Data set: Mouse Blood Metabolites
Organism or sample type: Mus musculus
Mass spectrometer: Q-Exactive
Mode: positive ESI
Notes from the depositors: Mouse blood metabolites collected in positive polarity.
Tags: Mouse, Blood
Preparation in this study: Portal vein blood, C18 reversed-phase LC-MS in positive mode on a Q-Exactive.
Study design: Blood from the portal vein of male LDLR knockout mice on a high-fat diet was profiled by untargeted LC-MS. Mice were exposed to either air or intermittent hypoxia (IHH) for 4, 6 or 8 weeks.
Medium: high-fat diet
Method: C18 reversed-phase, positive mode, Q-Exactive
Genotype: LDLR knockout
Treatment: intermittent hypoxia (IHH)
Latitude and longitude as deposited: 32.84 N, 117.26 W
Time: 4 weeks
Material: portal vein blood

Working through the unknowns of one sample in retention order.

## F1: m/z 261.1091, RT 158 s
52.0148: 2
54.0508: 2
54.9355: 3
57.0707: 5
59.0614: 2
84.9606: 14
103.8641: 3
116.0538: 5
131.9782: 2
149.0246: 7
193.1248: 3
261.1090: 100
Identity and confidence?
The ion is C13H18NaO4+. This ion alone may not settle the call.

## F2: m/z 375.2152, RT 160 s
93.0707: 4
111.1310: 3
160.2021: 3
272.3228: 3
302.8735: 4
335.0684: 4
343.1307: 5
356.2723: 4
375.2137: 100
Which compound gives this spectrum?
Best ion formula, uncertain: C20H32NaO5+. This scan alone may not settle the call.

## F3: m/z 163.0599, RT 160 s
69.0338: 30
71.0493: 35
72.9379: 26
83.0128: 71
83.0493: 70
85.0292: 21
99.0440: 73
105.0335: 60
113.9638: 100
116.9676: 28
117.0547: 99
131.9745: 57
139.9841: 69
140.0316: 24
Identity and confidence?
The ion is C6H11O5+.

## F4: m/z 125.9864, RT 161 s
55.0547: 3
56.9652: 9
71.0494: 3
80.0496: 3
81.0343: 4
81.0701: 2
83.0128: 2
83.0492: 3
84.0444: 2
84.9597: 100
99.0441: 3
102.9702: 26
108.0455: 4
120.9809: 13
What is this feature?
Reads as calcium adduct ion (CaC3H4NO2+).

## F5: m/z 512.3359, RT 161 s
60.0816: 4
86.0964: 17 [C5H12N+]
104.1070: 85 [C5H14NO+]
105.1103: 4
124.9999: 6 [C2H6O4P+]
184.0503: 3
184.0734: 100 [C5H15NO4P+]
185.0767: 6
494.3271: 6 [C24H49NO7P+ (loss of H2O)]
512.3338: 13 [precursor]
Annotation?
A weak lead: LPC 16:0;O, C24H50NO8P, [M+H]+.

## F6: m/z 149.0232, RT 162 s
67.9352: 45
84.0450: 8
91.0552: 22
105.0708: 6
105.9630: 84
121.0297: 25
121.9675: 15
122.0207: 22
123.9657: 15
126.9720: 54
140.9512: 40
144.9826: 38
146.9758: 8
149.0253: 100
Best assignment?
Reads as inorganic or metal-containing ion.

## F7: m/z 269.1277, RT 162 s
106.0656: 8 [C7H8N+ (loss of C9H9NO2)]
129.0561: 12
196.1153: 13
209.0851: 9 [C14H11NO+•]
213.1405: 9
224.1069: 56 [C15H14NO+ (loss of CH3NO)]
225.1079: 13
226.1098: 50 [C14H14N2O+•]
227.1149: 11
237.0802: 9 [C15H11NO2+•]
241.1332: 44 [C15H17N2O+ (loss of CO)]
251.1203: 6
254.1086: 14
269.1279: 100 [precursor]
What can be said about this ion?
C16H17N2O2+; most likely C16H16N2O2 as [M+H]+. No structure assigned.

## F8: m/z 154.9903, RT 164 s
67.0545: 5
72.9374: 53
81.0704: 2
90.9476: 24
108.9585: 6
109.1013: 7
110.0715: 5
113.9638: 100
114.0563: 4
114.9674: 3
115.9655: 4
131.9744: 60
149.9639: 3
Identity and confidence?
Reads as inorganic or metal-containing ion.

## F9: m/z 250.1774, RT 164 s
57.0343: 3 [C3H5O+ (loss of C10H20NNaO)]
57.0706: 13 [C4H9+ (loss of C9H16NNaO2)]
59.0495: 55 [C3H7O+ (loss of C10H18NNaO)]
60.0532: 3
84.1113: 3
95.0866: 4 [C7H11+ (loss of C6H14NNaO2)]
147.1187: 5
149.0610: 4
163.1129: 4 [C11H15O+ (loss of C2H10NNaO)]
184.0748: 4
191.1094: 16
205.1257: 13
233.1208: 11
250.1774: 100 [precursor]
What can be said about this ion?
C13H25NNaO2+; most likely C13H25NO2 as [M+Na]+. No structure assigned. This ion alone may not settle the call.

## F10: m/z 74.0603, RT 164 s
55.0549: 1
56.0499: 48 [C3H6N+ (loss of H2O)]
57.0340: 30 [C3H5O+ (loss of NH3)]
58.0296: 7 [C2H4NO+ (loss of CH4)]
58.9984: 1
59.5216: 14
60.0224: 1
60.5204: 3
68.5273: 7
71.0293: 12
71.2386: 1
71.5307: 1
72.0287: 2
74.0602: 100 [precursor]
What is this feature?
C3H8NO+; most likely C3H7NO as [M+H]+. No structure assigned.
Possible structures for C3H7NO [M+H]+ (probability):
  Aminoacetone, CC(=O)CN, p=39%
  Propanamide, CCC(N)=O, p=4%
  3-Aminopropanal, NCCC=O, p=3%
  other, p=54%

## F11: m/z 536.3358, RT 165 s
86.0964: 12 [C5H12N+]
104.1070: 36 [C5H14NO+]
125.0014: 5
184.0734: 100 [C5H15NO4P+]
185.0800: 4
518.3240: 7 [C26H49NO7P+ (loss of H2O)]
What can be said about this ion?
A weak lead: LPC 18:2;O, C26H50NO8P, [M+H]+.

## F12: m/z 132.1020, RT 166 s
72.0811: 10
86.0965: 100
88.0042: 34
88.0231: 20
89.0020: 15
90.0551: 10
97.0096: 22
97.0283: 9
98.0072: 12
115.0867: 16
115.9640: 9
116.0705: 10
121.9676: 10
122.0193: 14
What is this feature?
Tentatively Leucine, CC(C)CC(N)C(=O)O or a related isomer (C6H13NO2, [M+H]+). Much of the strong signal is not assigned to this ion.

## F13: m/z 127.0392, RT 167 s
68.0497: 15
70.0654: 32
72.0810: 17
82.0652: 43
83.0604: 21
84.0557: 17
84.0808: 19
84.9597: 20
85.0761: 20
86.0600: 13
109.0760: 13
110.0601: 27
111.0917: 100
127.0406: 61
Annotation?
No confident formula. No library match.

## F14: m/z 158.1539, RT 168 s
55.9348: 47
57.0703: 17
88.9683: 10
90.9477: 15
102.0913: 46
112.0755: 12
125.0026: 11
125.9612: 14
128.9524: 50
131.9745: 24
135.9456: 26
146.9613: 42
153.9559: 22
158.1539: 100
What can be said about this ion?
Best ion formula, uncertain: C9H20NO+. This scan alone may not settle the call. Much of the strong signal is not assigned to this ion.

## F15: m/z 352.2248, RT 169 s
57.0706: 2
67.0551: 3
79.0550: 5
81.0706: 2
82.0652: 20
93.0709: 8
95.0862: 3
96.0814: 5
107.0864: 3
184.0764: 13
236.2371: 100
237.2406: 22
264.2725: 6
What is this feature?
The ion is C16H35NO5P+. Much of the strong signal is not assigned to this ion.

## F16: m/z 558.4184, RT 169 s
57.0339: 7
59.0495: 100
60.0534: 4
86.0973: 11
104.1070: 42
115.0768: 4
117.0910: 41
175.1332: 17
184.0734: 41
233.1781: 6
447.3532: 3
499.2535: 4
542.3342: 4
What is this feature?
Fragments with one fitting formula: 104.1070 C5H14NO+, 86.0973 C5H12N+, 59.0495 C3H7O+, 57.0339 C3H5O+. Often a marker: 104.1070 (choline); isomers are possible. Ranked ion formulas (unconfirmed): C34H56NO5+ (score 0.16, explains 76%). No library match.

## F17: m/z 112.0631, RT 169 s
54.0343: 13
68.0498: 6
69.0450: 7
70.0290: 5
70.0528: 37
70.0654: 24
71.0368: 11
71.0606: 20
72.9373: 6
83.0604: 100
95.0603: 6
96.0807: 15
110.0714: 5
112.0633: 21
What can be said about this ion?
Precursor loses C2H2O to 70.0528. Fragments with one fitting formula: 95.0603 C5H7N2+, 83.0604 C4H7N2+, 71.0606 C3H7N2+, 70.0654 C4H8N+, 69.0450 C3H5N2+, 68.0498 C4H6N+, 54.0343 C3H4N+. Often a marker: 70.0654 (proline immonium); isomers are possible. No confident formula. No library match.

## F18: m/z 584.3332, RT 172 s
60.0812: 5 [C3H10N+]
86.0964: 17 [C5H12N+]
104.1069: 62 [C5H14NO+]
105.1114: 3
125.0000: 6 [C2H6O4P+]
184.0511: 3
184.0734: 100 [C5H15NO4P+]
185.0771: 7
548.3250: 2
566.3251: 6 [C30H49NO7P+ (loss of H2O)]
567.3383: 2
What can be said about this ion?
A weak lead: LPC 22:6;O, C30H50NO8P, [M+H]+.

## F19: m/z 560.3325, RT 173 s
60.0812: 5 [C3H10N+]
86.0964: 18 [C5H12N+]
104.1069: 65 [C5H14NO+]
105.1113: 3
125.0001: 7 [C2H6O4P+]
184.0511: 4
184.0734: 100 [C5H15NO4P+]
185.0768: 6
542.3245: 9 [C28H49NO7P+ (loss of H2O)]
543.3337: 4
Best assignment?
C28H51NO8P+; most likely C28H50NO8P as [M+H]+. No structure assigned. Likely class: Glycerophospholipids.

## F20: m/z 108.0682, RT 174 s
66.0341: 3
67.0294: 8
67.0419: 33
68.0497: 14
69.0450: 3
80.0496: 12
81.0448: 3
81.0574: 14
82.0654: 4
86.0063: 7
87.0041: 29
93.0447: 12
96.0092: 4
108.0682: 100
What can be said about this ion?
Precursor loses HCN to 81.0574. Fragments with one fitting formula: 93.0447 C5H5N2+, 81.0448 C4H5N2+, 80.0496 C5H6N+, 69.0450 C3H5N2+, 68.0497 C4H6N+, 67.0294 C3H3N2+, 66.0341 C4H4N+. No confident formula. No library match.

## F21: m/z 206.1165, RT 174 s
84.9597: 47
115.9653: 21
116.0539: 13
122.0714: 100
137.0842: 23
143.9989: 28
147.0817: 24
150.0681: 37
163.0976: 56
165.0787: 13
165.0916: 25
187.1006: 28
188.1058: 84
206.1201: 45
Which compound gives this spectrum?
Precursor loses H2O to 188.1058. No confident formula. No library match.

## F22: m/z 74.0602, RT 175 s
56.0499: 42 [C3H6N+ (loss of H2O)]
57.0339: 6 [C3H5O+ (loss of NH3)]
57.0451: 7
57.0533: 2
58.0292: 7 [C2H4NO+ (loss of CH4)]
74.0602: 100 [precursor]
Identity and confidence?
C3H8NO+; most likely C3H7NO as [M+H]+. No structure assigned.
Possible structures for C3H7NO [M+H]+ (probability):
  Aminoacetone, CC(=O)CN, p=42%
  Acetone oxime, CC(C)=NO, p=6%
  N-Methylacetamide, CNC(C)=O, p=3%
  3-Aminopropanal, NCCC=O, p=3%
  other, p=46%

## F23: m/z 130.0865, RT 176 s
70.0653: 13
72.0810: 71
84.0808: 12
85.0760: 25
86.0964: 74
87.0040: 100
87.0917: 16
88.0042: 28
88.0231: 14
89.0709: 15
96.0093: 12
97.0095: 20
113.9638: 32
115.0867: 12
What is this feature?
C6H12NO2+; most likely C6H11NO2 as [M+H]+. No structure assigned. Much of the strong signal is not assigned to this ion.

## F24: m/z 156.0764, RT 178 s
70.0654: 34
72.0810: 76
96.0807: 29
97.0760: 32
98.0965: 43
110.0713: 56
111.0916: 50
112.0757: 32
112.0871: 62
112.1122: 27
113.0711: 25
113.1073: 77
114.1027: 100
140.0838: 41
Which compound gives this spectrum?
Best ion formula, uncertain: C6H10N3O2+.

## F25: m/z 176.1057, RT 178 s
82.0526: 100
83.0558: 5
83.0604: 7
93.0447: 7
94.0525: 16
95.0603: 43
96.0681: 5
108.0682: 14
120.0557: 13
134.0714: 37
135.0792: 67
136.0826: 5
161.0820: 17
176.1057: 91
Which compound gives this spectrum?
No confident formula. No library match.

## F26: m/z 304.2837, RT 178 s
56.0499: 5 [C3H6N+]
57.0702: 4 [C4H9+]
58.0655: 5 [C3H8N+]
60.0450: 1
71.0858: 4 [C5H11+]
74.0602: 8 [C3H8NO+]
88.0756: 7 [C4H10NO+]
118.0863: 3 [C5H12NO2+ (loss of C12H26O)]
122.0811: 7 [C4H12NO3+ (loss of C13H26)]
256.2631: 31 [C16H34NO+ (loss of CH4O2)]
257.2662: 8
286.2782: 2
287.2065: 1
304.2836: 100 [precursor]
Identity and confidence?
Tentatively N,N-bis(2-hydroxyethyl)tridecan-1-amine oxide, CCCCCCCCCCCCC[N+]([O-])(CCO)CCO or a related isomer (C17H37NO3, [M+H]+). Likely class: Organonitrogen compounds.
Possible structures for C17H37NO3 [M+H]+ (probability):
  N,N-bis(2-hydroxyethyl)tridecan-1-amine oxide, CCCCCCCCCCCCC[N+]([O-])(CCO)CCO, p=55%
  other, p=45%

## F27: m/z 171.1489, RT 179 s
55.0547: 10 [C4H7+ (loss of C5H12N2O)]
70.0654: 9 [C4H8N+ (loss of C5H11NO)]
72.0446: 64 [C3H6NO+ (loss of C6H13N)]
72.0810: 20 [C4H10N+ (loss of C5H9NO)]
83.0856: 19 [C6H11+ (loss of C3H8N2O)]
88.0756: 12 [C4H10NO+ (loss of C5H9N)]
89.0709: 92 [C3H9N2O+ (loss of C6H10)]
111.0918: 19 [C6H11N2+ (loss of C3H8O)]
113.1086: 10
130.9665: 11
148.9772: 28
149.9407: 7
150.0143: 11
171.1491: 100 [precursor]
What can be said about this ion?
[M+H]+ of C9H18N2O; best candidate, uncertain: 3-Cyclohexyl-1,1-dimethylurea, CN(C)C(=O)NC1CCCCC1.
Possible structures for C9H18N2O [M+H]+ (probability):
  3-Cyclohexyl-1,1-dimethylurea, CN(C)C(=O)NC1CCCCC1, p=58%
  other, p=42%

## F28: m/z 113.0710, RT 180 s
54.0343: 14 [C3H4N+ (loss of C2H5NO)]
68.0497: 7 [C4H6N+ (loss of CH3NO)]
70.0528: 26
70.0654: 41 [C4H8N+ (loss of HNCO)]
71.0368: 9
71.0605: 17 [C3H7N2+ (loss of C2H2O)]
72.0810: 24
72.9373: 11
83.0604: 100 [C4H7N2+ (loss of CH2O)]
91.0011: 8
95.0603: 7 [C5H7N2+ (loss of H2O)]
96.0807: 36
97.0761: 10
113.0713: 13 [precursor]
Identity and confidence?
C5H9N2O+; most likely C5H8N2O as [M+H]+. No structure assigned.

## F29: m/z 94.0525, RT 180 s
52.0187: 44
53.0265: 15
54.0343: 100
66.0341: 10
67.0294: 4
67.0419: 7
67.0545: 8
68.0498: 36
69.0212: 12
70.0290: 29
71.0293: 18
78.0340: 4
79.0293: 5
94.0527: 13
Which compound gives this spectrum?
Fragments with one fitting formula: 66.0341 C4H4N+, 54.0343 C3H4N+, 52.0187 C3H2N+. No confident formula. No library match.
